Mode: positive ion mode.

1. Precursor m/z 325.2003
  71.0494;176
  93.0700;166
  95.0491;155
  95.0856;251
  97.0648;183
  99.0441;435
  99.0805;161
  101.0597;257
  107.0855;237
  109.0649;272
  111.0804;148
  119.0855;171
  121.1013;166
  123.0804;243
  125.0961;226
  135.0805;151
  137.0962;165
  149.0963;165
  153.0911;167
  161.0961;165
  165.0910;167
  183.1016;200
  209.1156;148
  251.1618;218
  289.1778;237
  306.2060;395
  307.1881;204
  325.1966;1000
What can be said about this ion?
By mass alone: 149.0963 C10H13O+, 119.0855 C9H11+, 107.0855 C8H11+, 95.0856 C7H11+, 93.0700 C7H9+, 71.0494 C4H7O+. Formula: undetermined. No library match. Eluted at 188 s.

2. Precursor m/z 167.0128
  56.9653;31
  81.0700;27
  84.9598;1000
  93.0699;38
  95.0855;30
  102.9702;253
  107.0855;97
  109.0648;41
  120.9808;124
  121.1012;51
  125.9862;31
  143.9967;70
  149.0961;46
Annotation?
Reads as inorganic or metal-containing ion. Eluted at 180 s.

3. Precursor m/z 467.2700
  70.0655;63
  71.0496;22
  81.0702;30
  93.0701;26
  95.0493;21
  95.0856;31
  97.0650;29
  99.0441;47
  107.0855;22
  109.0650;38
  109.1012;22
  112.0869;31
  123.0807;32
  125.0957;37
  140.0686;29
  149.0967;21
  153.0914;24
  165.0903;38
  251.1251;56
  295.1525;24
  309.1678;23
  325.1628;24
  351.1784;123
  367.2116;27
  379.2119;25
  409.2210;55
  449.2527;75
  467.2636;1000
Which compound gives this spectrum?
By mass alone: 149.0967 C10H13O+, 109.1012 C8H13+, 109.0650 C7H9O+, 107.0855 C8H11+, 97.0650 C6H9O+, 95.0856 C7H11+, 95.0493 C6H7O+, 93.0701 C7H9+, 81.0702 C6H9+, 71.0496 C4H7O+, 70.0655 C4H8N+. Possible markers: 70.0655 (proline immonium). Formula: undetermined. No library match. Eluted at 182 s.

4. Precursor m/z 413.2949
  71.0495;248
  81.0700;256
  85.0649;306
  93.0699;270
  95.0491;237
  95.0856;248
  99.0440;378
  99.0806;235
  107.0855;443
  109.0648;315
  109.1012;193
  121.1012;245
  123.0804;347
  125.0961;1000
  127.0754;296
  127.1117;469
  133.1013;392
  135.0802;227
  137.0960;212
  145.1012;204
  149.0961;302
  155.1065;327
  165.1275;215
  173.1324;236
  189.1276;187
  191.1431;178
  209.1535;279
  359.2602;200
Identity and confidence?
By mass alone: 173.1324 C13H17+, 145.1012 C11H13+, 109.1012 C8H13+, 107.0855 C8H11+, 95.0856 C7H11+, 93.0699 C7H9+, 81.0700 C6H9+, 71.0495 C4H7O+. Formula: undetermined. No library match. Eluted at 184 s.

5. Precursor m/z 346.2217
  59.0496;868 C3H7O+
  71.0494;432 C4H7O+
  81.0700;266 C6H9+
  85.0649;349 C5H9O+
  93.0699;240 C7H9+
  95.0855;253 C7H11+
  97.1012;234 C7H13+
  99.0440;408 C5H7O2+
  107.0855;761 C8H11+
  123.0804;420
  125.0596;235 C7H9O2+
  125.0961;1000
  127.0753;367 C7H11O2+
  127.1117;403 C8H15O+
  143.1066;679 C8H15O2+
  149.0961;212 C10H13O+ loss of C7H19NO5
  153.0910;282 C9H13O2+ loss of C8H19NO4
  155.1066;438 C9H15O2+ loss of C8H17NO4
  165.1274;224 C11H17O+ loss of C6H15NO5
  189.1274;433 C13H17O+ loss of C4H15NO5
  193.1587;294 C13H21O+ loss of C4H11NO5
  211.1330;205 C12H19O3+ loss of C5H13NO3
  211.1691;404 C13H23O2+ loss of C4H9NO4
  275.1998;575
  293.1742;382 C17H25O4+ loss of 2 H2O + NH3
  293.2106;488
  311.1843;282 C17H27O5+ loss of H2O + NH3
  311.2212;292
Best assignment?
C17H32NO6+; most likely C17H28O6 as [M+NH4]+. No structure assigned. Eluted at 180 s.

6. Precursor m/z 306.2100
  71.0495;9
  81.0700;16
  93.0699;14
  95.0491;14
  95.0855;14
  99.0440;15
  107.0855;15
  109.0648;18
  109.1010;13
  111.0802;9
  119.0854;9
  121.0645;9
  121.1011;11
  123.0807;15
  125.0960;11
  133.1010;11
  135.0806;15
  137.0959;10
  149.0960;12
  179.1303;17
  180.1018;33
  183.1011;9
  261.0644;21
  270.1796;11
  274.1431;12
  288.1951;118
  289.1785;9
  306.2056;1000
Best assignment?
By mass alone: 95.0855 C7H11+, 93.0699 C7H9+, 81.0700 C6H9+, 71.0495 C4H7O+. Formula: undetermined. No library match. Eluted at 188 s.

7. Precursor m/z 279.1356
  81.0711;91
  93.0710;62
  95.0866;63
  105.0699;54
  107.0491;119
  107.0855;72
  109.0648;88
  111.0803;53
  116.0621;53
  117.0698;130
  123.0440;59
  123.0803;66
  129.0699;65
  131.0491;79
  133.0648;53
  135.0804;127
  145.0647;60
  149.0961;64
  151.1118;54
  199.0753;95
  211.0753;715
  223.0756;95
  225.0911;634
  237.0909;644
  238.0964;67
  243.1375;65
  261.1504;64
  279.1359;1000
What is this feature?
By mass alone: 129.0699 C10H9+, 117.0698 C9H9+, 107.0855 C8H11+, 105.0699 C8H9+. Formula: undetermined. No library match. Eluted at 184 s.

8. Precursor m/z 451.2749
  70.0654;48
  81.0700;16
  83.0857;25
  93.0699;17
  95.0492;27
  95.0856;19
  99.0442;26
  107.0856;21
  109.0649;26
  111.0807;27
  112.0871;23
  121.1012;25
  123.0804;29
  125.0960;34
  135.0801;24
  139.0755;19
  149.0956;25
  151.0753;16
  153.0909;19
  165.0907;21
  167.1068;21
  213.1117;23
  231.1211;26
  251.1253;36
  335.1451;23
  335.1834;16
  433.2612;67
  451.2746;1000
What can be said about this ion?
By mass alone: 111.0807 C7H11O+, 107.0856 C8H11+, 99.0442 C5H7O2+, 95.0856 C7H11+, 93.0699 C7H9+, 83.0857 C6H11+, 81.0700 C6H9+, 70.0654 C4H8N+. Possible markers: 70.0654 (proline immonium). Formula: undetermined. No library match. Eluted at 186 s.

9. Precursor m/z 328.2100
  59.0496;595 C3H7O+
  71.0494;380 C4H7O+
  81.0701;554 C6H9+
  83.0493;423 C5H7O+
  85.0650;451 C5H9O+
  93.0700;545 C7H9+
  95.0492;479 C6H7O+
  95.0856;791 C7H11+
  99.0441;1000 C5H7O2+
  107.0856;604 C8H11+
  109.0648;643 C7H9O+
  109.1013;470 C8H13+
  111.0804;477 C7H11O+
  119.0858;359 C9H11+
  121.1013;400
  123.0806;580
  125.0598;356 C7H9O2+
  125.0961;749
  127.0753;698 C7H11O2+
  133.1011;468
  135.0805;441
  143.1067;412 C8H15O2+ loss of C9H15NO3
  153.0911;580 C9H13O2+ loss of C8H17NO3
  165.0913;367 C10H13O2+ loss of C7H17NO3
  183.1017;547 C10H15O3+ loss of C7H15NO2
  265.1431;646 C15H21O4+ loss of C2H9NO
  275.1638;412 C17H23O3+ loss of 2 H2O + NH3
  293.1741;409 C17H25O4+ loss of H2O + NH3
What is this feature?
Ion formula probably C17H30NO5+. This scan alone may not settle the call. Eluted at 187 s.

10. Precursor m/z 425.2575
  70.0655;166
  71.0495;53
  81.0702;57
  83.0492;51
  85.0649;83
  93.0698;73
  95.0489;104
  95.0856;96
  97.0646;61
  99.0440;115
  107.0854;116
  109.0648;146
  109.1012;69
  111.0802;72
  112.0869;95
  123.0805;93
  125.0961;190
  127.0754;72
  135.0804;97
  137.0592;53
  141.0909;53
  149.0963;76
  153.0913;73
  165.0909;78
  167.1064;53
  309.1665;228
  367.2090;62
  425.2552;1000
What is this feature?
By mass alone: 149.0963 C10H13O+, 109.1012 C8H13+, 107.0854 C8H11+, 95.0856 C7H11+, 93.0698 C7H9+, 81.0702 C6H9+, 71.0495 C4H7O+, 70.0655 C4H8N+. Possible markers: 70.0655 (proline immonium). Ranked ion formulas (unconfirmed): C21H37N4O3S+, score 0.16. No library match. Eluted at 183 s.

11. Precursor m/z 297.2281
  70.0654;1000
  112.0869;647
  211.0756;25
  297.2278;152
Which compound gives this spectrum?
Ranked ion formulas (unconfirmed): C15H29N4O2+, score 0.60. The first would be C15H28N4O2 as [M+H]+. Under C15H29N4O2+: fragment formulas: 112.0869 C5H10N3+, 70.0654 C4H8N+. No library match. Eluted at 182 s.

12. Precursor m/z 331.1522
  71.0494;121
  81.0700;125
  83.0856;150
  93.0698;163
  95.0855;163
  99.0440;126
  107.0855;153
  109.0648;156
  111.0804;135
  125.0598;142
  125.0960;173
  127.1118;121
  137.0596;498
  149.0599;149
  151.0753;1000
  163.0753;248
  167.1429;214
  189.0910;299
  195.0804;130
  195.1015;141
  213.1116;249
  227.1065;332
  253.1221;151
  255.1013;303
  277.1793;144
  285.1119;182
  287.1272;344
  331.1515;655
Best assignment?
Losses from the precursor: C2H6O to 285.1119. By mass alone: 107.0855 C8H11+, 95.0855 C7H11+, 93.0698 C7H9+, 83.0856 C6H11+, 81.0700 C6H9+, 71.0494 C4H7O+. Ranked ion formulas (unconfirmed): C19H23O5+, score 0.42. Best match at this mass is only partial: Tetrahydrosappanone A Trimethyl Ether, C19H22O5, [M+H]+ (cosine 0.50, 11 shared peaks). Eluted at 182 s.

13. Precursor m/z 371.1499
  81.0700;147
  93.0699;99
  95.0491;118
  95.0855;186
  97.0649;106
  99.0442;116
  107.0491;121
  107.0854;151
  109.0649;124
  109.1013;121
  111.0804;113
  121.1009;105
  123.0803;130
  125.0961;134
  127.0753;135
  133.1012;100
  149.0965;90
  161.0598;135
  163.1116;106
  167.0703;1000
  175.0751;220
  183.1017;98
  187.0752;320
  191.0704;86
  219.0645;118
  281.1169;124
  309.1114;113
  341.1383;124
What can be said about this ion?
Likely calcium adduct ion: CaC13H28N2O6Na+. Eluted at 182 s.

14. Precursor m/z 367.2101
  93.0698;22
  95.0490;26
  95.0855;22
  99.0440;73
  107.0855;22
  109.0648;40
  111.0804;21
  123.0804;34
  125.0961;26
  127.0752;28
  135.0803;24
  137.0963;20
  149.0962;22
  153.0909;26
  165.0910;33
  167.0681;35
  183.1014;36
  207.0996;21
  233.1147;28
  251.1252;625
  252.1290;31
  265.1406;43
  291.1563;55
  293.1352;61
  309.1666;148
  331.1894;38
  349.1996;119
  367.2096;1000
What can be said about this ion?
Likely magnesium adduct ion: MgC16H36O5Cl+. Eluted at 178 s.

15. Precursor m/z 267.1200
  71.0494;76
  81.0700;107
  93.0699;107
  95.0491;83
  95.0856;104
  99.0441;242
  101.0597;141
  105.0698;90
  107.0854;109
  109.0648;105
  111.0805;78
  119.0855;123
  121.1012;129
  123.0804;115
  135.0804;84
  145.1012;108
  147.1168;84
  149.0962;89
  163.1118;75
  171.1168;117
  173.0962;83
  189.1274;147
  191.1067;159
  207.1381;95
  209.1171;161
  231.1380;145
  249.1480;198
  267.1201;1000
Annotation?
By mass alone: 107.0854 C8H11+, 105.0698 C8H9+, 95.0856 C7H11+, 93.0699 C7H9+, 81.0700 C6H9+, 71.0494 C4H7O+. Formula: undetermined. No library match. Eluted at 181 s.

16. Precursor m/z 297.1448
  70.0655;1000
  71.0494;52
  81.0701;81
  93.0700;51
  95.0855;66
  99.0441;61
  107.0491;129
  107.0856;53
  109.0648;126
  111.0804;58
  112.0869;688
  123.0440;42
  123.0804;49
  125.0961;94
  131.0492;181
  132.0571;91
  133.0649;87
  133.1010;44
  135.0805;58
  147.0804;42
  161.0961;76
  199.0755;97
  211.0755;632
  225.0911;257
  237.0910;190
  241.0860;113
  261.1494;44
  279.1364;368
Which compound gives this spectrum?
By mass alone: 107.0856 C8H11+, 95.0855 C7H11+, 93.0700 C7H9+, 81.0701 C6H9+, 71.0494 C4H7O+, 70.0655 C4H8N+. Possible markers: 70.0655 (proline immonium). Formula: undetermined. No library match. Eluted at 185 s.

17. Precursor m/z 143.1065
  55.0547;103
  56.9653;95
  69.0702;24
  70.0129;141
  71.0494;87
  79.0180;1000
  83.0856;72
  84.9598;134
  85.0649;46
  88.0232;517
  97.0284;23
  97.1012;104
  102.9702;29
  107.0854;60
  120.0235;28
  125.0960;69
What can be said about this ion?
C8H15O2+; most likely C8H14O2 as [M+H]+. No structure assigned. Much of the strong signal is not assigned to this ion. Eluted at 183 s.

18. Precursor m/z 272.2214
  69.0703;281 C5H9+
  71.0493;307 C4H7O+
  81.0699;492 C6H9+ loss of C9H21NO3
  83.0492;361 C5H7O+ loss of C10H23NO2
  83.0856;292 C6H11+ loss of C9H19NO3
  85.0648;281 C5H9O+ loss of C10H21NO2
  93.0699;489 C7H9+ loss of C8H21NO3
  95.0856;604 C7H11+ loss of C8H19NO3
  97.0646;284 C6H9O+ loss of C9H21NO2
  99.0442;697 C5H7O2+ loss of C10H23NO
  99.0803;281 C6H11O+ loss of C9H19NO2
  105.0699;272 C8H9+ loss of C7H21NO3
  107.0856;369 C8H11+ loss of C7H19NO3
  109.0649;475 C7H9O+ loss of C8H21NO2
  109.1012;363 C8H13+ loss of C7H17NO3
  111.0806;300 C7H11O+ loss of C8H19NO2
  119.0851;376 C9H11+ loss of C6H19NO3
  125.0961;525
  127.0753;1000 C7H11O2+ loss of C8H19NO
  133.1012;421
  149.0955;289 C10H13O+ loss of C5H17NO2
  151.1121;330
  153.0911;441
  167.1071;270
  173.1322;272 C13H17+ loss of C2H13NO3
  191.1434;295 C13H19O+ loss of C2H11NO2
  237.1122;301
  237.1479;288
Which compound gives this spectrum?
C15H30NO3+; most likely C15H26O3 as [M+NH4]+. No structure assigned. Eluted at 178 s.

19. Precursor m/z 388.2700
  59.0495;444 C3H7O+
  81.0701;704 C6H9+
  83.0493;439 C5H7O+
  85.0648;478 C5H9O+
  93.0698;490 C7H9+
  95.0491;416 C6H7O+
  95.0856;641 C7H11+
  97.0648;450 C6H9O+
  99.0441;1000 C5H7O2+
  107.0855;689 C8H11+
  109.0648;543 C7H9O+
  111.0805;925 C7H11O+
  119.0857;419 C9H11+
  121.1012;641
  123.0804;581
  125.0960;843
  127.0754;676 C7H11O2+
  141.0911;447 C8H13O2+
  143.1064;407 C8H15O2+
  151.1121;410 C10H15O+
  153.0911;490 C9H13O2+
  163.1119;517 C11H15O+
  165.0910;513 C10H13O2+
  167.1067;436 C10H15O2+
  181.1223;421 C11H17O2+
  183.1017;590 C10H15O3+
  307.1894;854 C18H27O4+ loss of C2H11NO2
  325.2004;790 C18H29O5+ loss of C2H9NO
Annotation?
Ion formula probably C20H38NO6+. This scan alone may not settle the call. Eluted at 184 s.

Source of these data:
Sample origin: Homo sapiens
MS platform: Q Exactive
Preparation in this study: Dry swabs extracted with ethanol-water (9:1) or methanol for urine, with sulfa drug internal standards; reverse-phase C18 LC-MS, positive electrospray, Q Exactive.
Run details: clinical group: healthy; extract: ethanol-water (9:1); method: C18 positive ESI, Q Exactive; material: anal region
Project: Amerindians UrbanizationGradient
MassIVE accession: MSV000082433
